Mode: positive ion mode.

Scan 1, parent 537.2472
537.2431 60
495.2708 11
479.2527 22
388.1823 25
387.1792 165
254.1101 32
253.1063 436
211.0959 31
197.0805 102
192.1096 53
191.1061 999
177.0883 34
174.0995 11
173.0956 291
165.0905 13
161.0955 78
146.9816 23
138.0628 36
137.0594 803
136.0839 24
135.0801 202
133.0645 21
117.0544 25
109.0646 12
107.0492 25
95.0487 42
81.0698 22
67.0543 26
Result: Ion C31H37O8+, likely [M+H]+ of C31H36O8; structure open. (p = 0.77). tR 366 s.
Annotated peaks: 537.2431 C31H37O8+ precursor; 387.1792 C22H27O6+; 253.1063 C13H17O5+; 197.0805 C10H13O4+; 191.1061 C12H15O2+; 173.0956 C12H13O+; 161.0955 C11H13O+; 137.0594 C8H9O2+; 135.0801 C9H11O+; 95.0487 C6H7O+

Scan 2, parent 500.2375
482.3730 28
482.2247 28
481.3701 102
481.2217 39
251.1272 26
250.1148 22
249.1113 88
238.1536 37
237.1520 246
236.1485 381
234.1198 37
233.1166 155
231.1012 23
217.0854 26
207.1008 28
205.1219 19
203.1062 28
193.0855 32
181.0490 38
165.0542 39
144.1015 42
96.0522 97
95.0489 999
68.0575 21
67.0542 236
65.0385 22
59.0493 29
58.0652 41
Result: Best ion formula, uncertain: C26H34N3O7+. (p = 0.79). tR 397 s.
Annotated peaks: 249.1113 C14H17O4+; 236.1485 C10H22NO5+; 233.1166 C14H17O3+; 144.1015 C7H14NO2+; 95.0489 C6H7O+; 67.0542 C5H7+; 58.0652 C3H8N+

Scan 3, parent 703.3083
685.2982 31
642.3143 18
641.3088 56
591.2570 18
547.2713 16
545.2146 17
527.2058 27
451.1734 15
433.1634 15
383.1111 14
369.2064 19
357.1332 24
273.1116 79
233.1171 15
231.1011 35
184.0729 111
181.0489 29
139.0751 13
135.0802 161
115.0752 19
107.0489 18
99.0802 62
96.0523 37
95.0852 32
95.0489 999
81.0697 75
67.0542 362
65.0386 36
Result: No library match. Tentative formulas, best first: C40H47O11+ (score 0.78, explains 94%). The first would be C40H46O11 as [M+H]+. Assuming C40H47O11+: assigned ions: 641.3088 C39H45O8+, 273.1116 C16H17O4+, 135.0802 C9H11O+, 99.0802 C6H11O+, 95.0489 C6H7O+, 81.0697 C6H9+, 67.0542 C5H7+. tR 471 s.

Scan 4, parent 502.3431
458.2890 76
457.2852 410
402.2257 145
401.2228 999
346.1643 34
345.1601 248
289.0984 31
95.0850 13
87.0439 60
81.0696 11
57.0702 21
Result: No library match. Tentative formulas, best first: C30H49NO3P+ (score 0.22, explains 78%). Precursor loses C2H7N to 457.2852. Low-mass fragments fit 87.0439 C4H7O2+. tR 530 s.

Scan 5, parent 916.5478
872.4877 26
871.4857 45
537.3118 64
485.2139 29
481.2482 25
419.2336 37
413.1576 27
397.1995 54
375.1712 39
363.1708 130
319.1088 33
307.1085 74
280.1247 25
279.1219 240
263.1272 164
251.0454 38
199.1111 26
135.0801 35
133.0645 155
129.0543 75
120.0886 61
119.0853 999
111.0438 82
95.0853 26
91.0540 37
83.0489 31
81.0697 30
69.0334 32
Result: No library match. No confident formula. Low-mass fragments fit 129.0543 C6H9O3+, 119.0853 C9H11+, 111.0438 C6H7O2+. tR 599 s.

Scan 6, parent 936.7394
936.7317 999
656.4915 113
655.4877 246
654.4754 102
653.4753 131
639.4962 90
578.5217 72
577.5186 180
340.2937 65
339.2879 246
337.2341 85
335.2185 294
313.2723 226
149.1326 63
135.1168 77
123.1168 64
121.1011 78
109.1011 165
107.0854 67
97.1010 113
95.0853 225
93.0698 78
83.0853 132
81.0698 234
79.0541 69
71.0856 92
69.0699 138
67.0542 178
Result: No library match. No confident formula. Low-mass fragments fit 149.1326 C11H17+, 135.1168 C10H15+, 123.1168 C9H15+, 121.1011 C9H13+, 109.1011 C8H13+, 107.0854 C8H11+, 97.1010 C7H13+, 95.0853 C7H11+, 93.0698 C7H9+, 83.0853 C6H11+, 81.0698 C6H9+, 79.0541 C6H7+, 71.0856 C5H11+, 69.0699 C5H9+, 67.0542 C5H7+. tR 651 s.

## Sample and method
Organism or sample type: Alternaria
MS platform: Q Exactive
Time: 3 weeks
Extract: ethyl acetate
Method: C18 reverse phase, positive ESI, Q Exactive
Material: fungal culture extract
Dataset: Chemical and Genetic Fungal Diversity
